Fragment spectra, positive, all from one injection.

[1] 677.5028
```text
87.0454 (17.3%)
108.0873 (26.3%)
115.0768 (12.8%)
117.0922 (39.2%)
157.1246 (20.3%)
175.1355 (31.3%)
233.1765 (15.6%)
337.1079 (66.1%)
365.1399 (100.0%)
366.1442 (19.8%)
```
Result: Ion formula probably C37H70N2NaO7+. This scan alone may not settle the call. Eluted at 542 s.

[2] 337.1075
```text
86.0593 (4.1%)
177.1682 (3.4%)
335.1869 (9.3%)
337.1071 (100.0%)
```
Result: Ion formula probably C18H18NaO5+. This scan alone may not settle the call. Eluted at 581 s.

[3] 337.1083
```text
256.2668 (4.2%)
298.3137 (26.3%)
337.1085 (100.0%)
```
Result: Ion formula probably C18H18NaO5+. This scan alone may not settle the call. Eluted at 547 s.

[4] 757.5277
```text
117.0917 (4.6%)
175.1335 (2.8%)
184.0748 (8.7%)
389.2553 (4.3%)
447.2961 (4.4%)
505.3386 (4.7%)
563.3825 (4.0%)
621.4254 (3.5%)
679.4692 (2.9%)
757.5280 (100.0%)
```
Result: Ion formula probably C42H75N2NaO6P+. This ion alone may not settle the call. Eluted at 565 s.
Fragment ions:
117.0917 = C6H13O2+
175.1335 = C9H19O3+
757.5280 = C42H75N2NaO6P+ (precursor)

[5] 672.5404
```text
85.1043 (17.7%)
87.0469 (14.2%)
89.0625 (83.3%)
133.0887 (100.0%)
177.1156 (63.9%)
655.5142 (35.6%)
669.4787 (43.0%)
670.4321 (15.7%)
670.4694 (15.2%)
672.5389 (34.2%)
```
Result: Ion formula probably C38H74NO8+. This scan alone may not settle the call. Eluted at 483 s.

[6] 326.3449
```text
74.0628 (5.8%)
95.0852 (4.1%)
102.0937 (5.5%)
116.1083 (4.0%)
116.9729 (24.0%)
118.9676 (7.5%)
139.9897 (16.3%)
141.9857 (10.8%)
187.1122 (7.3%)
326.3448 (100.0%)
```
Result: Ion formula probably C21H44NO+. This scan alone may not settle the call. Eluted at 568 s.

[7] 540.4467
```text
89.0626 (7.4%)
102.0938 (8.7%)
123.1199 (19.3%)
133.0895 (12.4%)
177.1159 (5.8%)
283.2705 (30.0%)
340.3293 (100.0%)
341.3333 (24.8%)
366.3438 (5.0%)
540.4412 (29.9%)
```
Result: Ion formula probably C28H62NO8+. This scan alone may not settle the call. Eluted at 466 s.

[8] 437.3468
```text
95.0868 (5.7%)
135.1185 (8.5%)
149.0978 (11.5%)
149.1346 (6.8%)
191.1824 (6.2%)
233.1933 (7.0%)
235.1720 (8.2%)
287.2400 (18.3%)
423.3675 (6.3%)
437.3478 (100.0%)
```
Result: Ion formula probably C30H45O2+. This scan alone may not settle the call. Eluted at 536 s.
Fragment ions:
95.0868 = C7H11+
135.1185 = C10H15+
149.0978 = C10H13O+
149.1346 = C11H17+
233.1933 = C16H25O+
235.1720 = C15H23O2+
287.2400 = C20H31O+
437.3478 = C30H45O2+ (precursor)
Possible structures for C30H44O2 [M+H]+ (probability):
CC1CCC2(C)CCC3(C)C(=CC(=O)C4C5(C)C=CC(=O)C(C)(C)C5CCC43C)C2C1C (in silico): 0.08
CC1(C)CCC2(C)CCC3(C)C(=CC(=O)C4C5(C)C=CC(=O)C(C)(C)C5CCC43C)C2C1 (in silico): 0.07
none of these: 0.85

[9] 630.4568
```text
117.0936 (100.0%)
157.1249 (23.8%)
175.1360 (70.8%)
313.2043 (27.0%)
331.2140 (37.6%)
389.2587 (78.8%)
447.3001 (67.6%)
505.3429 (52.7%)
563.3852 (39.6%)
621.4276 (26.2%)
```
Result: Ion formula probably C32H65NNaO9+. This ion alone may not settle the call. Eluted at 518 s.
Fragment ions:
313.2043 = C17H29O5+
389.2587 = C20H37O7+
447.3001 = C23H43O8+
505.3429 = C26H49O9+

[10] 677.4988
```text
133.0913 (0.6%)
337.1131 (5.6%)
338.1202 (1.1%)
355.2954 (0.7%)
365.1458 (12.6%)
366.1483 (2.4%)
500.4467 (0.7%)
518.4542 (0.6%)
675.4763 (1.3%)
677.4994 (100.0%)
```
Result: Ion formula probably C40H69O8+. This ion alone may not settle the call. Eluted at 462 s.

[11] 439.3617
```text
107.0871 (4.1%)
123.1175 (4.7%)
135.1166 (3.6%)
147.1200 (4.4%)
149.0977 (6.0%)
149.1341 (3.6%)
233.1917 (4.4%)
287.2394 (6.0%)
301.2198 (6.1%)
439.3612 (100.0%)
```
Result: Likely formula C30H46O2 ([M+H]+, ion C30H47O2+). Eluted at 548 s.
Fragment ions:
107.0871 = C8H11+
123.1175 = C9H15+
135.1166 = C10H15+
149.0977 = C10H13O+
149.1341 = C11H17+
233.1917 = C16H25O+
287.2394 = C20H31O+
301.2198 = C20H29O2+
439.3612 = C30H47O2+ (precursor)

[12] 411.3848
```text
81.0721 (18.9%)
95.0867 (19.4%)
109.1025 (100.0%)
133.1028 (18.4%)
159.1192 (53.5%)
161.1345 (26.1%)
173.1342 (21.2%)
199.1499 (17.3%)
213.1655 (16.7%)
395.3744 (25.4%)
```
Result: Likely formula C26H50O3 ([M+H]+, ion C26H51O3+). This scan alone may not settle the call. Eluted at 558 s.
Fragment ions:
95.0867 = C7H11+
109.1025 = C8H13+
133.1028 = C10H13+
159.1192 = C12H15+
161.1345 = C12H17+
173.1342 = C13H17+

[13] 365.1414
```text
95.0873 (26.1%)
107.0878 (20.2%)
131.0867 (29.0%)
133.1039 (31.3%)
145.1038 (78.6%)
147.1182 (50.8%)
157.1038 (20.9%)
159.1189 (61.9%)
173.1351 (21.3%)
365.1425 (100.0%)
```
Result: Ion formula probably C22H21O5+. Eluted at 524 s.
Fragment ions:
95.0873 = C7H11+
107.0878 = C8H11+
131.0867 = C10H11+
147.1182 = C11H15+
159.1189 = C12H15+
365.1425 = C22H21O5+ (precursor)

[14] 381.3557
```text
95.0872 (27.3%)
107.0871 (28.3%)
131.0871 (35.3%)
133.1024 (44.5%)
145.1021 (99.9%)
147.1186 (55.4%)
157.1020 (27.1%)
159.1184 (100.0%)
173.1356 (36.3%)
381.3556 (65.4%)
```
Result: Likely formula C28H48O2 ([M+H-2H2O]+, ion C28H45+). Eluted at 540 s.
Fragment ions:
95.0872 = C7H11+
107.0871 = C8H11+
131.0871 = C10H11+
133.1024 = C10H13+
145.1021 = C11H13+
147.1186 = C11H15+
157.1020 = C12H13+
159.1184 = C12H15+
381.3556 = C28H45+ (precursor)

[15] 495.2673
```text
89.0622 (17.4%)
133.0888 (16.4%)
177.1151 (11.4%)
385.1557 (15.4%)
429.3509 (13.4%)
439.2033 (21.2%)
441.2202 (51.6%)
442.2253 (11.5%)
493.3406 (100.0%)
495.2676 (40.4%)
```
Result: Ion formula probably C30H40O4P+. This scan alone may not settle the call. Eluted at 486 s.

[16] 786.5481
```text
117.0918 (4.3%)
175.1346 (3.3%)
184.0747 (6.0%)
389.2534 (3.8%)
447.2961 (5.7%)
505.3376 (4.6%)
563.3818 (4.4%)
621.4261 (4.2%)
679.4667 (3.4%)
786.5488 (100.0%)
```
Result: Ion formula probably C44H78NNaO7P+. This ion alone may not settle the call. Eluted at 576 s.
Fragment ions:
117.0918 = C6H13O2+
175.1346 = C9H19O3+
786.5488 = C44H78NNaO7P+ (precursor)

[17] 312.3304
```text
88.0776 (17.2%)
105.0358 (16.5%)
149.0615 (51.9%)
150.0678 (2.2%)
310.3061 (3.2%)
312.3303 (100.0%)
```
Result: Ion formula probably C20H42NO+. This scan alone may not settle the call. Eluted at 532 s.

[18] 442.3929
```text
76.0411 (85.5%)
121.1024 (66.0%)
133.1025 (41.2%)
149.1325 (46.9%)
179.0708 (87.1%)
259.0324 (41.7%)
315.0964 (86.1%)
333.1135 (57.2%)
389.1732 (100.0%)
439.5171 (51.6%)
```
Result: Ion formula probably C26H52NO4+. This scan alone may not settle the call. Eluted at 574 s.

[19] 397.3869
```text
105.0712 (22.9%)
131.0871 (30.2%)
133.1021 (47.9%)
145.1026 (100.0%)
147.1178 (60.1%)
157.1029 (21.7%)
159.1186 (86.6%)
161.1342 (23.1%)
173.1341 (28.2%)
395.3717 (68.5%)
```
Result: Ion formula probably C29H49+. This scan alone may not settle the call. Eluted at 554 s.
Fragment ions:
105.0712 = C8H9+
131.0871 = C10H11+
133.1021 = C10H13+
145.1026 = C11H13+
147.1178 = C11H15+
157.1029 = C12H13+
159.1186 = C12H15+
161.1342 = C12H17+
173.1341 = C13H17+

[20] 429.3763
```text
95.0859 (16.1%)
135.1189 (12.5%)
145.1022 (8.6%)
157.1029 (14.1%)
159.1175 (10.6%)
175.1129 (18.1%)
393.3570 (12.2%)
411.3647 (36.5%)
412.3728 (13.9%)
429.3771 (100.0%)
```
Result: Likely formula C29H48O2 ([M+H]+, ion C29H49O2+). Class: Steroids and steroid derivatives. Eluted at 563 s.
Fragment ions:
95.0859 = C7H11+
135.1189 = C10H15+
145.1022 = C11H13+
157.1029 = C12H13+
159.1175 = C12H15+
175.1129 = C12H15O+
393.3570 = C29H45+
411.3647 = C29H47O+
429.3771 = C29H49O2+ (precursor)
Possible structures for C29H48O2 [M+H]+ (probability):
CCC(CCC(C)C1CCC2C3C(=O)C=C4CC(O)CCC4(C)C3CCC12C)C(C)C: 0.24
6alpha-hydroxystigmast-4-en-3-one, CCC(CCC(C)C1CCC2C3CC(O)C4=CC(=O)CCC4(C)C3CCC12C)C(C)C: 0.10
CCC(CCC(C)C1CCC2C3C(C=O)=C4CC(O)CCC4(C)C3CCC12C)C(C)C: 0.05
none of these: 0.61

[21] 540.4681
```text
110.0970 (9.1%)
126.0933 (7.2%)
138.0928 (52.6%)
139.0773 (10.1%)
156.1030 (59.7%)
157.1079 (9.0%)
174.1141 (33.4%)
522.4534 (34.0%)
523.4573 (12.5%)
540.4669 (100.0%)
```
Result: Likely the lipid Cer 32:2;O4 (C32H61NO5, [M+H]+). This scan alone may not settle the call. Eluted at 567 s.
Fragment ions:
110.0970 = C7H12N+
126.0933 = C7H12NO+
138.0928 = C8H12NO+
139.0773 = C8H11O2+
156.1030 = C8H14NO2+
174.1141 = C8H16NO3+
522.4534 = C32H60NO4+
540.4669 = C32H62NO5+ (precursor)

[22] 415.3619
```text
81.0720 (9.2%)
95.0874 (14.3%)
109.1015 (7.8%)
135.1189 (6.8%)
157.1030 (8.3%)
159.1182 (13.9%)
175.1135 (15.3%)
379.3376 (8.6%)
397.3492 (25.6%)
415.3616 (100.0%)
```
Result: Likely formula C28H46O2 ([M+H]+, ion C28H47O2+). This scan alone may not settle the call. Eluted at 550 s.
Fragment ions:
81.0720 = C6H9+
95.0874 = C7H11+
109.1015 = C8H13+
135.1189 = C10H15+
157.1030 = C12H13+
159.1182 = C12H15+
175.1135 = C12H15O+
379.3376 = C28H43+
397.3492 = C28H45O+
415.3616 = C28H47O2+ (precursor)
Possible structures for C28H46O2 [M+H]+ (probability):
CC(C)C(C)CCC(C)C1CCC2C3C(C=O)=C4CC(O)CCC4(C)C3CCC12C: 0.16
CCC(CCCC1CCC2C3C(=O)C=C4CC(O)CCC4(C)C3CCC12C)C(C)C: 0.09
CC(CCCC(C)(C)C)C1CCC2C3C(=O)C=C4CC(O)CCC4(C)C3CCC12C: 0.07
7-Ketocampesterol, CC(C)C(C)CCC(C)C1CCC2C3C(=O)C=C4CC(O)CCC4(C)C3CCC12C: 0.06
C=C1C(O)CC(=CC=C2CCCC3(C)C2CCC3C(C)CCCC(C)(C)C)CC1O: 0.04
none of these: 0.58

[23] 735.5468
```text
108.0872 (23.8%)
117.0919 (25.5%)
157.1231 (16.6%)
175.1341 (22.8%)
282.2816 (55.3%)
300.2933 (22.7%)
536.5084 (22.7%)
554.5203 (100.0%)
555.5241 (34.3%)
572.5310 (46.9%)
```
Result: Ion formula probably C42H76N2O6P+. This scan alone may not settle the call. Eluted at 565 s.
Fragment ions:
117.0919 = C6H13O2+
157.1231 = C9H17O2+
175.1341 = C9H19O3+
282.2816 = C18H36NO+
300.2933 = C18H38NO2+
536.5084 = C34H66NO3+

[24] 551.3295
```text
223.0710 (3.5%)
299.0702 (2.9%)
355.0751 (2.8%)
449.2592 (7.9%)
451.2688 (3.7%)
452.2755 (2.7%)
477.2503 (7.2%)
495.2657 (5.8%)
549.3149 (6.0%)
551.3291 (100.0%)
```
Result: Likely formula C33H43FN2O4 ([M+H]+, ion C33H44FN2O4+). This scan alone may not settle the call. Eluted at 508 s.
Fragment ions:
223.0710 = C10H11N2O4+
452.2755 = C32H35FN+
477.2503 = C30H34FO4+
495.2657 = C29H36FN2O4+
551.3291 = C33H44FN2O4+ (precursor)
Possible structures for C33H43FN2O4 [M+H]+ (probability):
Cc1nc2c(cc(C3CCC(C)(C)CC3)n2C)c(-c2cc(F)c3c(c2C)CCCO3)c1C(OC(C)(C)C)C(=O)O: 0.27
none of these: 0.73

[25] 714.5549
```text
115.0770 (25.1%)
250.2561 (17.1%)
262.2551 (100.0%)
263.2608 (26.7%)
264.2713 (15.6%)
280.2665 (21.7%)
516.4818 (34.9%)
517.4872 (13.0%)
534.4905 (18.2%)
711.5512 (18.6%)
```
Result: A weak lead: HexCer 34:2;O3, C40H75NO9, [M+H]+. Eluted at 561 s.
Fragment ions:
115.0770 = C6H11O2+
250.2561 = C17H32N+
262.2551 = C18H32N+
264.2713 = C18H34N+
280.2665 = C18H34NO+
516.4818 = C34H62NO2+
534.4905 = C34H64NO3+

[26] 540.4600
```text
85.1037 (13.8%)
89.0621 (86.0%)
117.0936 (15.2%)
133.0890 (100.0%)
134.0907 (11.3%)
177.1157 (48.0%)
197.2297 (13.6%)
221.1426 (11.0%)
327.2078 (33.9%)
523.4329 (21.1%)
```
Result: Ion formula probably C32H62NO5+. This scan alone may not settle the call. Eluted at 472 s.
Fragment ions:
523.4329 = C32H59O5+

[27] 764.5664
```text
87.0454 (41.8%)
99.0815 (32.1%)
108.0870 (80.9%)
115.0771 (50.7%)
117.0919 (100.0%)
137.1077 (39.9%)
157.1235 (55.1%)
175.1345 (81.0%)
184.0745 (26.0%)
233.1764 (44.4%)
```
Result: A weak lead: PC O-36:6, C44H78NO7P, [M+H]+. This scan alone may not settle the call. Eluted at 578 s.
Fragment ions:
87.0454 = C4H7O2+
99.0815 = C6H11O+
115.0771 = C6H11O2+
117.0919 = C6H13O2+
157.1235 = C9H17O2+
175.1345 = C9H19O3+
233.1764 = C12H25O4+

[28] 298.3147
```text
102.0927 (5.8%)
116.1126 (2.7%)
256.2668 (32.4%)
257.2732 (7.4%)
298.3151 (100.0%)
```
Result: [M+H]+ of C19H39NO; a weak lead is 3-methylbutan-1-amine tetradecanoyl chloride, CCCCCCCCCCCCCC(=O)NCCC(C)C or something close to it. This scan alone may not settle the call. Eluted at 525 s.
Fragment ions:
102.0927 = C5H12NO+
256.2668 = C16H34NO+

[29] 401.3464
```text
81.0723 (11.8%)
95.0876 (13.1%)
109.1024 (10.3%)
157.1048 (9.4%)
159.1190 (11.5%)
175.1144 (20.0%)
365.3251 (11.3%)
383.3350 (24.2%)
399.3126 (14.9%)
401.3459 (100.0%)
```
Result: Likely formula C27H44O2 ([M+H]+, ion C27H45O2+). This scan alone may not settle the call. Eluted at 537 s.
Fragment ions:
95.0876 = C7H11+
109.1024 = C8H13+
159.1190 = C12H15+
175.1144 = C12H15O+
365.3251 = C27H41+
383.3350 = C27H43O+
401.3459 = C27H45O2+ (precursor)
Possible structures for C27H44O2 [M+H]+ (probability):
7-Oxocholesterol, CC(C)CCCC(C)C1CCC2C3C(=O)C=C4CC(O)CCC4(C)C3CCC12C: 0.34
CC(C)CCCC(C)C1CCC2C3C(=O)C=C4CCCC(O)C4(C)C3CCC12C: 0.06
alfacalcidol, C=C1C(=CC=C2CCCC3(C)C2CCC3C(C)CCCC(C)C)CC(O)CC1O: 0.06
CCCCCCCCC1CCC2C3C(=O)C=C4CC(O)CCC4(C)C3CCC12C: 0.05
none of these: 0.49

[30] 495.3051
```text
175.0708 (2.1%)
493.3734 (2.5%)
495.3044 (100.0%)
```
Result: Composition C29H45NaO3P+; not identified further. This ion alone may not settle the call. Eluted at 559 s.

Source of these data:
Source: Homo sapiens
Mass spectrometer: maXis
Preparation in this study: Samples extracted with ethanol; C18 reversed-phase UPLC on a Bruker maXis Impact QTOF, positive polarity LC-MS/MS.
Material: feces
Clinical group: healthy late preterm infant
Method: C18 RP-UPLC maXis Impact positive mode
Keywords: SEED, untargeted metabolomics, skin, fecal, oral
